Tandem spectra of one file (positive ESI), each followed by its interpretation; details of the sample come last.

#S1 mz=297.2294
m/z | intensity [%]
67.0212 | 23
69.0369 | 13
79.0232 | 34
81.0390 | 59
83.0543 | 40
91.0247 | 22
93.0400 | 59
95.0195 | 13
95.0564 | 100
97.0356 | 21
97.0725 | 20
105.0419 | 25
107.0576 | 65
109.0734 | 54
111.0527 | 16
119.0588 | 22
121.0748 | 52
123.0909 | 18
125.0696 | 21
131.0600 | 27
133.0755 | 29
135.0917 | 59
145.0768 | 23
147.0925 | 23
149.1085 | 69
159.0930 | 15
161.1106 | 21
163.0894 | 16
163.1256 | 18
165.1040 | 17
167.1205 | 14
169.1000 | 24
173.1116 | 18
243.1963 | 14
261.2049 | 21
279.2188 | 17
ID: Losses from the precursor: H2O to 279.2188, 3 H2O to 243.1963. Low-mass fragments fit 135.0917 C8H11N2+, 133.0755 C8H9N2+, 123.0909 C7H11N2+. Formula: undetermined. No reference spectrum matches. It comes off at 320 s.

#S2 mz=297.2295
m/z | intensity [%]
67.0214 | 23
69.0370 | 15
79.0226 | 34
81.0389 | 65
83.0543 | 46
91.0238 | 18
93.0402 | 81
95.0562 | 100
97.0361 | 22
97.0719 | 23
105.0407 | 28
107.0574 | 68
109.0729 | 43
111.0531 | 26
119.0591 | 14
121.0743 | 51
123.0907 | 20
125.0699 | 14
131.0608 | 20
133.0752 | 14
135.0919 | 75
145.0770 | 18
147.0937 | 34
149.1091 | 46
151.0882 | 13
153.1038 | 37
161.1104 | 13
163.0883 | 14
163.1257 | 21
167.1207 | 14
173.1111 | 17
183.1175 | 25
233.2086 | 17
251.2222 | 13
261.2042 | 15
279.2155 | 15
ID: Losses from the precursor: CH2O2 to 251.2222. Low-mass fragments fit 135.0919 C8H11N2+, 133.0752 C8H9N2+. Formula: undetermined. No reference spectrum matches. It comes off at 324 s.

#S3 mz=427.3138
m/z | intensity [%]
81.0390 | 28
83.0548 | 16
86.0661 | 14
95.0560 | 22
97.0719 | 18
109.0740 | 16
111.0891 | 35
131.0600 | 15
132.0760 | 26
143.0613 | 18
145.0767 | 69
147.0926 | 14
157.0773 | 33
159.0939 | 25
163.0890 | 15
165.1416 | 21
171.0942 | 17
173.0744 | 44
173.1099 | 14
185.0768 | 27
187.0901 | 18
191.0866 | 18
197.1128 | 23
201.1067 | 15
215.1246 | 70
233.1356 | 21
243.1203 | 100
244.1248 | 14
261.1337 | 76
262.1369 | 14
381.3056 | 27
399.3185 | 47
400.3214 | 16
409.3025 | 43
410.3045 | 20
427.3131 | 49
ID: Losses from the precursor: H2O to 409.3025, CO to 399.3185. Low-mass fragments fit 131.0600 C8H7N2+. Formula: undetermined. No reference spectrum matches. It comes off at 324 s.

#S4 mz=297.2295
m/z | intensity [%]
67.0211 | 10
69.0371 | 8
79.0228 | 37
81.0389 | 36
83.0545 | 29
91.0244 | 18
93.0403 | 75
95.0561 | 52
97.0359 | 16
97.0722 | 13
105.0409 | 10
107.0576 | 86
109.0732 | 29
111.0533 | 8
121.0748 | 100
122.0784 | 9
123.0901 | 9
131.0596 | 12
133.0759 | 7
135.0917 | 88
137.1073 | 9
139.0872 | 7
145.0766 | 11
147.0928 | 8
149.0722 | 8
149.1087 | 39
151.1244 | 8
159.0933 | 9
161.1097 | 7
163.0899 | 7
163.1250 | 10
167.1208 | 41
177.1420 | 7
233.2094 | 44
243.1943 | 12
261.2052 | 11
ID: Low-mass fragments fit 139.0872 C7H11N2O+, 137.1073 C8H13N2+, 135.0917 C8H11N2+, 133.0759 C8H9N2+. Formula: undetermined. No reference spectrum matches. It comes off at 326 s.

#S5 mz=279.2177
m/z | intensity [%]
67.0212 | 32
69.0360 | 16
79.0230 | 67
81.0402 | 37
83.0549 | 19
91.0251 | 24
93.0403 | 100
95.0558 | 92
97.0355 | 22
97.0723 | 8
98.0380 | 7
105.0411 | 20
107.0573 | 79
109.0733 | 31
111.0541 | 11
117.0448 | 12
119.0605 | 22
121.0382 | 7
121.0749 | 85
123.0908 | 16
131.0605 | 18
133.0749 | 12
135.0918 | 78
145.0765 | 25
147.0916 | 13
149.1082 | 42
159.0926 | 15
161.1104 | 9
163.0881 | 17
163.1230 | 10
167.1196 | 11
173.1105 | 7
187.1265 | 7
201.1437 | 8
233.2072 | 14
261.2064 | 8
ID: Low-mass fragments fit 163.1230 C10H15N2+, 147.0916 C9H11N2+, 135.0918 C8H11N2+, 123.0908 C7H11N2+, 119.0605 C7H7N2+. Formula: undetermined. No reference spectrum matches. It comes off at 332 s.

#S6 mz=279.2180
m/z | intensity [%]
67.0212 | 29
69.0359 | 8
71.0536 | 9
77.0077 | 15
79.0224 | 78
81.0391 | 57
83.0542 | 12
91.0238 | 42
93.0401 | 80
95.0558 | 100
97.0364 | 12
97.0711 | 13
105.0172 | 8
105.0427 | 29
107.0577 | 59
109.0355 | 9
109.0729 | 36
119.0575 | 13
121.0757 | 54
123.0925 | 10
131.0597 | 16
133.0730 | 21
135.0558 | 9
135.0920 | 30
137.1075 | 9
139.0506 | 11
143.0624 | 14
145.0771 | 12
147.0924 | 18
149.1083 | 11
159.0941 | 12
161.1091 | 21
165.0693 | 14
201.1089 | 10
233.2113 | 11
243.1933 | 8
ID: Losses from the precursor: CH2O2 to 233.2113. Low-mass fragments fit 137.1075 C8H13N2+, 135.0920 C8H11N2+, 123.0925 C7H11N2+, 121.0757 C7H9N2+. Formula: undetermined. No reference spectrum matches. It comes off at 333 s.

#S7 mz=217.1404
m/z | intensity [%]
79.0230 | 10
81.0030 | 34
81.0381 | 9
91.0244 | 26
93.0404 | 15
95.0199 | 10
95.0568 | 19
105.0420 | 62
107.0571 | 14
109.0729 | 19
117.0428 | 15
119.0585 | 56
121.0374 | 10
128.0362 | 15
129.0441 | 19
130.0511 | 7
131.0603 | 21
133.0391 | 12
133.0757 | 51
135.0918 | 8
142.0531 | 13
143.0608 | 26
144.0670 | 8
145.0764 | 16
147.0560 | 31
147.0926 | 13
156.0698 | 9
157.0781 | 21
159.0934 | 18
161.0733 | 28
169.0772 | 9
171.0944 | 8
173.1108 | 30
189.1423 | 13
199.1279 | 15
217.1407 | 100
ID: Formula: undetermined. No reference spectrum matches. It comes off at 337 s.

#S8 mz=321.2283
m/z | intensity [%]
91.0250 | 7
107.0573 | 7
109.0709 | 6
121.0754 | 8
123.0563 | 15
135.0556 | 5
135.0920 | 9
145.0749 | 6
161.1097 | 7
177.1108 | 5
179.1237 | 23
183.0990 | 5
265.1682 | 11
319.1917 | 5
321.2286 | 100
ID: Low-mass fragments fit 135.0920 C8H11N2+, 121.0754 C7H9N2+. Formula: undetermined. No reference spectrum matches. It comes off at 337 s.

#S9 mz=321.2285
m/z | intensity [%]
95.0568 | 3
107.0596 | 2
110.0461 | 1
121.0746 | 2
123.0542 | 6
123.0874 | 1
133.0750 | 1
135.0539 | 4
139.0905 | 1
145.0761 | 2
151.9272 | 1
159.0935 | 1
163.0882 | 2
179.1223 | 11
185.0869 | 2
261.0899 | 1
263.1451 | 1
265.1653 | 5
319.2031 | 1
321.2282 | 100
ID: Losses from the precursor: C4H8 to 265.1653. Low-mass fragments fit 145.0761 C9H9N2+, 107.0596 C6H7N2+. Formula: undetermined. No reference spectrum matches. It comes off at 338 s.

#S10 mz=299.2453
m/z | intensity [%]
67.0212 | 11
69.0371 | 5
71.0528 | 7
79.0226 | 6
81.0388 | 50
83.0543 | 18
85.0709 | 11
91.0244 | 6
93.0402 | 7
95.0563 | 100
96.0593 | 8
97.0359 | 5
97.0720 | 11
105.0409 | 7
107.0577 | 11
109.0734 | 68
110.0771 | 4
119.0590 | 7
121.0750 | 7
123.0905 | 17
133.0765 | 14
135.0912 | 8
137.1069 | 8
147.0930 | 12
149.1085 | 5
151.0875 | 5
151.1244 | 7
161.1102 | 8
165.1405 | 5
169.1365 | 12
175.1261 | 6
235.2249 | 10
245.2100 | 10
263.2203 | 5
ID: Low-mass fragments fit 137.1069 C8H13N2+, 135.0912 C8H11N2+. Formula: undetermined. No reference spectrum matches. It comes off at 339 s.

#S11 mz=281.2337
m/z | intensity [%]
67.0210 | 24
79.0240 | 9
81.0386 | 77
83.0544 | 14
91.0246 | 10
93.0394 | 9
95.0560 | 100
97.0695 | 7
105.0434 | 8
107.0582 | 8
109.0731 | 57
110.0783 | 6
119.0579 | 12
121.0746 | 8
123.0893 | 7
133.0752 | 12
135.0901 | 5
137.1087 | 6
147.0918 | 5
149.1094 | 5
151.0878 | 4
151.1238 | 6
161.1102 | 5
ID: Low-mass fragments fit 151.1238 C9H15N2+. Formula: undetermined. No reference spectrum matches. It comes off at 339 s.

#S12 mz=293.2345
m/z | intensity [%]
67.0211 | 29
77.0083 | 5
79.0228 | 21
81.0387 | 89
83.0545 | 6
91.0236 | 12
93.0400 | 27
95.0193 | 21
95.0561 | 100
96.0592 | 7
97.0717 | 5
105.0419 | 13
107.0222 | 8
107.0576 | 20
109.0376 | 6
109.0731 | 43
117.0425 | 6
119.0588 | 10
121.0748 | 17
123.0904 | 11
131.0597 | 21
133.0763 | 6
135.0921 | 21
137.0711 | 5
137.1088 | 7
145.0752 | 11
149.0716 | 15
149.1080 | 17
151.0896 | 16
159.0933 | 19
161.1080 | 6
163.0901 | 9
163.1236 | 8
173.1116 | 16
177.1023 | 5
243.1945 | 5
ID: Low-mass fragments fit 135.0921 C8H11N2+, 133.0763 C8H9N2+. Formula: undetermined. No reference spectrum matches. It comes off at 339 s.

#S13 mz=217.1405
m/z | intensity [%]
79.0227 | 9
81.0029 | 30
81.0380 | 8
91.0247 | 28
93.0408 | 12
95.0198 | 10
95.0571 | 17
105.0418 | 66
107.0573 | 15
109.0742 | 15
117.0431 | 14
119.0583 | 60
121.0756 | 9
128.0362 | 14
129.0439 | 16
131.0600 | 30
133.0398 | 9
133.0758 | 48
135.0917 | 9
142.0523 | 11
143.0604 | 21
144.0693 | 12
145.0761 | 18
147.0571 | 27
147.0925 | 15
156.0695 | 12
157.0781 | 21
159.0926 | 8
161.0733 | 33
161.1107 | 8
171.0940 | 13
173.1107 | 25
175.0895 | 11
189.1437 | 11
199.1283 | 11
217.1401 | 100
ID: Losses from the precursor: H2O to 199.1283. Low-mass fragments fit 135.0917 C8H11N2+, 121.0756 C7H9N2+. Formula: undetermined. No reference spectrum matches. It comes off at 340 s.

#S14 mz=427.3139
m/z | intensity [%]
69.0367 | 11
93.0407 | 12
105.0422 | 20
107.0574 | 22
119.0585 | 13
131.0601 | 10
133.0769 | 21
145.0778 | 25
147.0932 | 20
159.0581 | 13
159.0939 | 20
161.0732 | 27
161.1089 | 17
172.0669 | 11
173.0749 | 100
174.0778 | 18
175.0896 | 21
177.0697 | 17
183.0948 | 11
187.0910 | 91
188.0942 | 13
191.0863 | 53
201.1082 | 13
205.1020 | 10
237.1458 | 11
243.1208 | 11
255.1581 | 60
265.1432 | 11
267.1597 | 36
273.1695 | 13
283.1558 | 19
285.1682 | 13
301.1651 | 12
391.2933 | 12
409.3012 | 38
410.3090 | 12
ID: Losses from the precursor: H2O to 409.3012, 2 H2O to 391.2933. Low-mass fragments fit 131.0601 C8H7N2+. Formula: undetermined. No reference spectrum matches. It comes off at 342 s.

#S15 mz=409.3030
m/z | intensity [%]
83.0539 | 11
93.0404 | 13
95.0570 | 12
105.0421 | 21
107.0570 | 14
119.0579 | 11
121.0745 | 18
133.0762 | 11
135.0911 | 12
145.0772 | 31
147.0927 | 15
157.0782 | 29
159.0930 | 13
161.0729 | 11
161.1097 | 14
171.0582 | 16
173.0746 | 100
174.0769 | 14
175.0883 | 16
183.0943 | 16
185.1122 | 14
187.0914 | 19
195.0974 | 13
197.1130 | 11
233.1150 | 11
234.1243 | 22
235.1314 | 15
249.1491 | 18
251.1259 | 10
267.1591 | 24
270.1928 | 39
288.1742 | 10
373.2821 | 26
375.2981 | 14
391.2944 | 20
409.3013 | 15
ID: Losses from the precursor: 2 H2O to 373.2821. Low-mass fragments fit 135.0911 C8H11N2+, 133.0762 C8H9N2+. Formula: undetermined. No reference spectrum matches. It comes off at 342 s.

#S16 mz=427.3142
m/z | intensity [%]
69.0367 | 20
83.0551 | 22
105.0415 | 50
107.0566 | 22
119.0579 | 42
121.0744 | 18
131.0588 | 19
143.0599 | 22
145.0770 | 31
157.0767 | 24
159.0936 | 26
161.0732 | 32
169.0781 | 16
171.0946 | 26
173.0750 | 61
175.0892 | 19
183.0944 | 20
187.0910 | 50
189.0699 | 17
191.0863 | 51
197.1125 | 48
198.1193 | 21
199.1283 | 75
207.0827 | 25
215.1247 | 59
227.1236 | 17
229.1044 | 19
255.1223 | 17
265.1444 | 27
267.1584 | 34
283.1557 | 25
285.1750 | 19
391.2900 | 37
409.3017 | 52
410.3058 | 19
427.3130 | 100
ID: Losses from the precursor: H2O to 409.3017. Low-mass fragments fit 143.0599 C9H7N2+. Formula: undetermined. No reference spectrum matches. It comes off at 347 s.

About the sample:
Organism or sample type: Bondarzewia occidentalis
Mass spectrometer: impact HD
Setting: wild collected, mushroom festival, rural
Extract: methanol
Material: mushroom fruiting body tissue
Study: Mount Pisgah Mushrooms 2019 Samples
MassIVE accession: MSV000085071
